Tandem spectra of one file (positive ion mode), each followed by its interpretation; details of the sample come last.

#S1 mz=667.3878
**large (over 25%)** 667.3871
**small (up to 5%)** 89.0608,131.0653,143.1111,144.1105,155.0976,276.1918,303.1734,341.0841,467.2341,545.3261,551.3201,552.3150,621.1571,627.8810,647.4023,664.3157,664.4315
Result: Tentative composition C30H60NaO14+. Another ion of the same compound would help confirm this. It comes off at 4.4 min.

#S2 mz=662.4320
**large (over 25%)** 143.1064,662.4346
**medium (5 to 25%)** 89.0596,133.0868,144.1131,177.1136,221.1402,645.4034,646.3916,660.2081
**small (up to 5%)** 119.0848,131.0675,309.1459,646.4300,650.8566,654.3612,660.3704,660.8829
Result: Tentatively CCCCCC(=O)OCCOCCOCCOCCOCCOCCOCCOCCOCCOCCOCCOCCO (C30H60O14, [M+NH4]+). Class: Fatty Acyls. It comes off at 4.4 min.
Possible structures for C30H60O14 [M+NH4]+ (probability): CCCCCC(=O)OCCOCCOCCOCCOCCOCCOCCOCCOCCOCCOCCOCCO: 0.66 | something else: 0.34
Peak formulas, by exact mass: 89.0596 C4H9O2+ | 119.0848 C9H11+ | 143.1064 C8H15O2+ | 645.4034 C30H61O14+ (loss of NH3) | 662.4346 precursor

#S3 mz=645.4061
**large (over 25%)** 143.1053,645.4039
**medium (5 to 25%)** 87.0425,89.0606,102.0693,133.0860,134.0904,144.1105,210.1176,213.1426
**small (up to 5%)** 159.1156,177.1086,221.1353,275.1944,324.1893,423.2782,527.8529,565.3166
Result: Ion formula C30H61O14+; adduct and structure open. A better scan would help confirm this. It comes off at 4.4 min.

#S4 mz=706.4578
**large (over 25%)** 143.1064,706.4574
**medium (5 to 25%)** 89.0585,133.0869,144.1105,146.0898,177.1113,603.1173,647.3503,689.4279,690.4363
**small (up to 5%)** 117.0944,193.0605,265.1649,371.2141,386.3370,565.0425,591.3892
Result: Tentative composition C32H68NO15+. It comes off at 4.4 min.
Peak formulas, by exact mass: 143.1064 C8H15O2+ | 265.1649 C12H25O6+ | 689.4279 C32H65O15+ (loss of NH3) | 706.4574 precursor

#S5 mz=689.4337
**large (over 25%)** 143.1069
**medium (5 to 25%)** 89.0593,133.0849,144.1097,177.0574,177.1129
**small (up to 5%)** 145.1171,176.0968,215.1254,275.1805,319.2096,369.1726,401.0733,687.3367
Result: Tentative composition C32H65O15+. Another ion of the same compound would help confirm this. It comes off at 4.4 min.
Peak formulas, by exact mass: 89.0593 C4H9O2+ | 143.1069 C8H15O2+ | 275.1805 C21H23+

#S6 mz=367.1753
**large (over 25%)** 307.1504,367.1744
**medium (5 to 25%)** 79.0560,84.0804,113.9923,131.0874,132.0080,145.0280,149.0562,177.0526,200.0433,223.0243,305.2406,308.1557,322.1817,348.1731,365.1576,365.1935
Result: By mass alone: 84.0804 C5H10N+. Commonly read as 84.0804 (lysine or pipecolate immonium), though other structures fit. Formula: undetermined. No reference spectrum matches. It comes off at 4.4 min.

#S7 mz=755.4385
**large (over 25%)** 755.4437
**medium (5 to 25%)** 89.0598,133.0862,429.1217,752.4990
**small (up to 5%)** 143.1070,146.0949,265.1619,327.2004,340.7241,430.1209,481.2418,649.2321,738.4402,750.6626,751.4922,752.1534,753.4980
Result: Tentative composition C34H68NaO16+. Another ion of the same compound would help confirm this. It comes off at 4.5 min.

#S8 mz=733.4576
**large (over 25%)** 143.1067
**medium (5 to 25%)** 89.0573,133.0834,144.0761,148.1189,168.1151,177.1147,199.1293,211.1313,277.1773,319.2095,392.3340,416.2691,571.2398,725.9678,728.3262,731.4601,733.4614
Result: By mass alone: 144.0761 C5H10N3O2+, 143.1067 C8H15O2+. Formula: undetermined. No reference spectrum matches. It comes off at 4.5 min.

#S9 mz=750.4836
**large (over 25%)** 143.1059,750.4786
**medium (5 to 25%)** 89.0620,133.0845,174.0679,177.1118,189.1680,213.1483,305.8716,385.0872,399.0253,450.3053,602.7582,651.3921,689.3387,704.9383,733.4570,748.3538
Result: C34H72NO16+; most likely C34H68O16 as [M+NH4]+. No structure assigned. A better scan would help confirm this. It comes off at 4.5 min.
Possible structures for C34H68O16 [M+NH4]+ (probability): CCCCCC(=O)OCCOCCOCCOCCOCCOCCOCCOCCOCCOCCOCCOCCOCCOCCO (in silico): 0.16 | something else: 0.84
Peak formulas, by exact mass: 143.1059 C8H15O2+ | 213.1483 C12H21O3+ | 651.3921 C32H59O13+ (loss of C2H13NO3) | 733.4570 C34H69O16+ (loss of NH3) | 750.4786 precursor

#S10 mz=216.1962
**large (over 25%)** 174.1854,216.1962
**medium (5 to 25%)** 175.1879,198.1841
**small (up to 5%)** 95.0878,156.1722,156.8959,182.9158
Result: C12H26NO2+; most likely C12H25NO2 as [M+H]+. No structure assigned. A better scan would help confirm this. It comes off at 4.5 min.
Possible structures for C12H25NO2 [M+H]+ (probability): CC(=O)NCCCCCCCCCCO (in silico): 0.09 | CCCCCCCCN(CCO)C(C)=O (in silico): 0.05 | something else: 0.86
Peak formulas, by exact mass: 174.1854 C10H24NO+ (loss of C2H2O) | 198.1841 C12H24NO+ (loss of H2O) | 216.1962 precursor

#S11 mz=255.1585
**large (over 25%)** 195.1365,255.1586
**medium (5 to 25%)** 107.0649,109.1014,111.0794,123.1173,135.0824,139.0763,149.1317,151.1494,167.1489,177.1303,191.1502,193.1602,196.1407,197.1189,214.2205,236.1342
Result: Tentative composition C14H23O4+. A better scan would help confirm this. It comes off at 4.5 min.
Peak formulas, by exact mass: 109.1014 C8H13+ (loss of C6H10O4) | 111.0794 C7H11O+ (loss of C7H12O3) | 123.1173 C9H15+ (loss of C5H8O4) | 149.1317 C11H17+ (loss of C3H6O4) | 195.1365 C12H19O2+ (loss of C2H4O2) | 255.1586 precursor

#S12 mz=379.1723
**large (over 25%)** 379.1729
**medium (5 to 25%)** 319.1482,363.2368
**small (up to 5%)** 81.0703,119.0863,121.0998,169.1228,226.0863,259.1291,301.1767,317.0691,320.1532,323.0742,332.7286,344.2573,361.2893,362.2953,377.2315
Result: Ion formula C18H28NaO7+; adduct and structure open. A better scan would help confirm this. It comes off at 4.5 min.

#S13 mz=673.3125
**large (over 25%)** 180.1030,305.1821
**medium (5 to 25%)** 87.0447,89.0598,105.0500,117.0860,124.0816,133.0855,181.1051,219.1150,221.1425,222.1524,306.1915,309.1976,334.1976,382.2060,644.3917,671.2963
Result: By mass alone: 89.0598 C4H9O2+, 87.0447 C4H7O2+. Formula: undetermined. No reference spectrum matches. It comes off at 4.5 min.

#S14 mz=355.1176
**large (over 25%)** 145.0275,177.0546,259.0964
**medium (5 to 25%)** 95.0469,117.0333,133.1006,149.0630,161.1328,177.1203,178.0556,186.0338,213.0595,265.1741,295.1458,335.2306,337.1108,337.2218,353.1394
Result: C20H19O6+; most likely C20H18O6 as [M+H]+. No structure assigned. It comes off at 4.5 min.
Peak formulas, by exact mass: 117.0333 C8H5O+ | 145.0275 C9H5O2+ | 177.0546 C10H9O3+ (loss of C10H10O3) | 259.0964 C15H15O4+ (loss of C5H4O2)

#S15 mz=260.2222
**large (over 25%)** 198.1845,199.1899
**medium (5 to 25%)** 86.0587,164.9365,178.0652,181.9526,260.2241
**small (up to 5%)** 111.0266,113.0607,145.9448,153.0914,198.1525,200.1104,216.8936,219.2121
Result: C14H30NO3+; most likely C14H29NO3 as [M+H]+. No structure assigned. A better scan would help confirm this. It comes off at 4.6 min.
Possible structures for C14H29NO3 [M+H]+ (probability): N-[2-(2-hydroxyethoxy)ethyl]decanamide, CCCCCCCCCC(=O)NCCOCCO: 0.14 | N-[2-(2-hydroxyethoxy)ethyl]-N-octylacetamide, CCCCCCCCN(CCOCCO)C(C)=O: 0.05 | N-[3-(2-hydroxyethoxy)propyl]nonanamide, CCCCCCCCC(=O)NCCCOCCO: 0.04 | something else: 0.77
Peak formulas, by exact mass: 198.1845 C12H24NO+ (loss of C2H6O2) | 260.2241 precursor

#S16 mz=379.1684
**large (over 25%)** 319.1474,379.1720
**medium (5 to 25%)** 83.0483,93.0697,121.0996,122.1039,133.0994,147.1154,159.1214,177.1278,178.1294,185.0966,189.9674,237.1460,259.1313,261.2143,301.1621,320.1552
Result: Losses from the precursor: C2H4O2 to 319.1474. By mass alone: 93.0697 C7H9+. Formula: undetermined. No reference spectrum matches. It comes off at 4.6 min.

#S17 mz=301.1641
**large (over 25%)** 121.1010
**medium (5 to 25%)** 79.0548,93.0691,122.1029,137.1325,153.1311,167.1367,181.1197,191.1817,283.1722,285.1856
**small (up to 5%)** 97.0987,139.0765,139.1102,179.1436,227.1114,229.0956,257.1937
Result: C15H25O6+; most likely C15H24O6 as [M+H]+. No structure assigned. It comes off at 4.6 min.
Peak formulas, by exact mass: 79.0548 C6H7+ | 93.0691 C7H9+ | 121.1010 C9H13+ (loss of C6H12O6) | 137.1325 C10H17+ (loss of C5H8O6) | 179.1436 C12H19O+ (loss of C3H6O5)

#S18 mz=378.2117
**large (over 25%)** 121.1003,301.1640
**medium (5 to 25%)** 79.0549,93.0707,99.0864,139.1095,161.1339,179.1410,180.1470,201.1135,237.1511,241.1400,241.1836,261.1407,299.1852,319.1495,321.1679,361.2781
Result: Tentative composition C17H32NO8+. A better scan would help confirm this. It comes off at 4.6 min.
Possible structures for C17H28O8 [M+NH4]+ (probability): C=CC(C)(CCC=C(C)C(=O)OC)OC1OC(CO)C(O)C(O)C1O: 0.10 | something else: 0.90
Peak formulas, by exact mass: 79.0549 C6H7+ | 93.0707 C7H9+ | 121.1003 C9H13+ | 299.1852 C16H27O5+ (loss of CH5NO3) | 301.1640 C15H25O6+ (loss of C2H7NO2)

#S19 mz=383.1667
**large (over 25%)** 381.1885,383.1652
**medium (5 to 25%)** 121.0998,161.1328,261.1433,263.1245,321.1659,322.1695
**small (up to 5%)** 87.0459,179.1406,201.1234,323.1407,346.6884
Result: Tentative composition C17H28NaO8+. A better scan would help confirm this. Much of the strong signal is not assigned to this ion. It comes off at 4.6 min.

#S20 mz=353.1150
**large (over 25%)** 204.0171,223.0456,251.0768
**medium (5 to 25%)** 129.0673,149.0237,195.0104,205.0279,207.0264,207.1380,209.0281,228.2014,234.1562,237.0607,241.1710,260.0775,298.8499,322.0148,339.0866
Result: Reads as calcium adduct ion (CaC16H22N2O3Na+). It comes off at 4.7 min.

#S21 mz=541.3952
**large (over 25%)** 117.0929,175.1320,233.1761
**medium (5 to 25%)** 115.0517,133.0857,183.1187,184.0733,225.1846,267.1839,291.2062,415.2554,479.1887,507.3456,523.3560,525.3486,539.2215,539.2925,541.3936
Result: Ion formula C27H57O10+; adduct and structure open. Much of the strong signal is not assigned to this ion. It comes off at 4.7 min.

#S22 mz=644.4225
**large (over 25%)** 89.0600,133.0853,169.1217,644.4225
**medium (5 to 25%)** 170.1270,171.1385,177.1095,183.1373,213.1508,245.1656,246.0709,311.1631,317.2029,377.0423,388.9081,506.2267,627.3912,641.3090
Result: By mass alone: 171.1385 C10H19O2+, 89.0600 C4H9O2+. Commonly read as 89.0600 (polyethylene glycol unit), though other structures fit. Formula: undetermined. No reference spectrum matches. It comes off at 4.7 min.

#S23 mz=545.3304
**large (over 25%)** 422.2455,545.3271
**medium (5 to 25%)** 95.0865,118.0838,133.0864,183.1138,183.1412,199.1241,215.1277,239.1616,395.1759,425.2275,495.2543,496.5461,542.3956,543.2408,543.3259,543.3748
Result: Formula: undetermined. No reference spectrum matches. It comes off at 4.7 min.

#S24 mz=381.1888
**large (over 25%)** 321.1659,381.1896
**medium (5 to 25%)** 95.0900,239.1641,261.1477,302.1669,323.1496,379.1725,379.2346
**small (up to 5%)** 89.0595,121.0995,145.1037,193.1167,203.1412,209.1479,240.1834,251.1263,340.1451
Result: Tentative composition C18H30NaO7+. It comes off at 4.7 min.
Peak formulas, by exact mass: 89.0595 C4H9O2+ | 203.1412 C12H20NaO+ (loss of C6H10O6) | 239.1641 C14H23O3+ (loss of C4H7NaO4) | 261.1477 C16H21O3+ (loss of C2H9NaO4) | 321.1659 C16H26NaO5+ (loss of C2H4O2) | 381.1896 precursor

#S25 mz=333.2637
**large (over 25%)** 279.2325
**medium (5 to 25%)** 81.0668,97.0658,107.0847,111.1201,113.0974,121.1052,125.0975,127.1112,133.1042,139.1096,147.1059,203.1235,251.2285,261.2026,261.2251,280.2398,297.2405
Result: C18H37O5+; most likely C18H36O5 as [M+H]+. No structure assigned. It comes off at 4.7 min.
Possible structures for C18H36O5 [M+H]+ (probability): Isophloionolic acid, O=C(O)CCCCCCCC(O)C(O)CCCCCCCCO: 0.15 | 9,10,12-trihydroxyoctadecanoic acid, CCCCCCC(O)CC(O)C(O)CCCCCCCC(=O)O: 0.05 | 9,10,13-trihydroxystearic acid, CCCCCC(O)CCC(O)C(O)CCCCCCCC(=O)O: 0.03 | something else: 0.77
Peak formulas, by exact mass: 107.0847 C8H11+ | 127.1112 C8H15O+ | 279.2325 C18H31O2+ (loss of 3 H2O) | 297.2405 C18H33O3+ (loss of 2 H2O)

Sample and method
Organism or sample type: Homo sapiens
Instrument: maXis impact HD
Run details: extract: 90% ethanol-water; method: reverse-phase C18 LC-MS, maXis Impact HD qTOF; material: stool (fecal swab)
Title: American Gut Phase 1 - Metabolomics
MassIVE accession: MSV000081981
